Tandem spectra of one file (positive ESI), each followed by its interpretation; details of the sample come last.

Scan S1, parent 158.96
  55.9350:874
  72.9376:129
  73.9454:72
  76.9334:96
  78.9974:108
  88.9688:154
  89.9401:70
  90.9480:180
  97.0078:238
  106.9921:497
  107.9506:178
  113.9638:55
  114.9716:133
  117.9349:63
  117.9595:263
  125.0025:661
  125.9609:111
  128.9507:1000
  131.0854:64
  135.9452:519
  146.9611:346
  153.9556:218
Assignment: Reads as inorganic or metal-containing ion. Confidence 0.80. Observed at 3.8 min.

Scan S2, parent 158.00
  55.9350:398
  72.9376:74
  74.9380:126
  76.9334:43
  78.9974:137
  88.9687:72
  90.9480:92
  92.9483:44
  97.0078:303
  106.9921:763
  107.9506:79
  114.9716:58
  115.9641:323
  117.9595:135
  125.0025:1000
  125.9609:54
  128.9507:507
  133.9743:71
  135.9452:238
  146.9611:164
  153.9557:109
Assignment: Reads as inorganic or metal-containing ion. Confidence 0.80. Observed at 3.8 min.

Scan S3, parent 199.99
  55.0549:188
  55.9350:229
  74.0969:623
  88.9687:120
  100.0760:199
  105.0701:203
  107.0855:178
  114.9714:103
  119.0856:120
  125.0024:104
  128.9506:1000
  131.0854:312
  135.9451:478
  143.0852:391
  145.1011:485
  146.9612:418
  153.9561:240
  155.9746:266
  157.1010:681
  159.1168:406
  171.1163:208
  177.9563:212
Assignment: Likely iron adduct ion: FeC4H13O3Cl+. A better scan would help confirm this. Confidence 0.92. Observed at 3.8 min.

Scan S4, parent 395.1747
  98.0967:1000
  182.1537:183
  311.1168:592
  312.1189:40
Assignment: By mass alone: 98.0967 C6H12N+. Observed at 3.8 min.

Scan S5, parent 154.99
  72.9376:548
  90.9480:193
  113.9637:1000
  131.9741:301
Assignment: Reads as inorganic or metal-containing ion. Confidence 0.80. Observed at 3.8 min.

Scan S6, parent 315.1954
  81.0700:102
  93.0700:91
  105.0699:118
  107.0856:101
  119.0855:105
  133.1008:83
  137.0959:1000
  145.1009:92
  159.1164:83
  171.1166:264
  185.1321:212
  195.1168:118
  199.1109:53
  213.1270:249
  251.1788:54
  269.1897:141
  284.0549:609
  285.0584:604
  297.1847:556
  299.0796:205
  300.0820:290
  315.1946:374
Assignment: By mass alone: 171.1166 C13H15+, 119.0855 C9H11+, 107.0856 C8H11+, 105.0699 C8H9+, 93.0700 C7H9+, 81.0700 C6H9+. Observed at 3.8 min.

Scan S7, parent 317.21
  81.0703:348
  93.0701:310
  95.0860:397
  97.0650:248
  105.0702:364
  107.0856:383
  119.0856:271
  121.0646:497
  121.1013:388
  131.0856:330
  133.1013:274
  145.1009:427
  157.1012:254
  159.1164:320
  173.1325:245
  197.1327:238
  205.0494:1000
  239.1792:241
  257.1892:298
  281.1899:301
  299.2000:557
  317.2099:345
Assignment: By mass alone: 173.1325 C13H17+, 157.1012 C12H13+, 131.0856 C10H11+, 119.0856 C9H11+, 107.0856 C8H11+, 105.0702 C8H9+, 97.0650 C6H9O+, 95.0860 C7H11+, 93.0701 C7H9+, 81.0703 C6H9+. Observed at 3.8 min.

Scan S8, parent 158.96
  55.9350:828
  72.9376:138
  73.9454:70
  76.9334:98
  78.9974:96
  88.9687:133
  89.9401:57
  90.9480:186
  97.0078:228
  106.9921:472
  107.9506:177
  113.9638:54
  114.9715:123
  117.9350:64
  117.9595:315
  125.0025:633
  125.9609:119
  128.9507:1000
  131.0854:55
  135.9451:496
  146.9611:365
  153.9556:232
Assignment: Reads as inorganic or metal-containing ion. Confidence 0.80. Observed at 3.8 min.

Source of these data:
Organism or sample type: Euphorbiaceae
Acquired on: Q-Exactive Plus
Preparation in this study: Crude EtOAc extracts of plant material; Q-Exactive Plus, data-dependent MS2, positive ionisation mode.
This injection: setting: New Caledonia; extract: ethyl acetate; method: Q-Exactive Plus, ddMS2, positive mode; material: plant crude extract
Dataset: New Caledonian Euphorbiaceae part1
Repository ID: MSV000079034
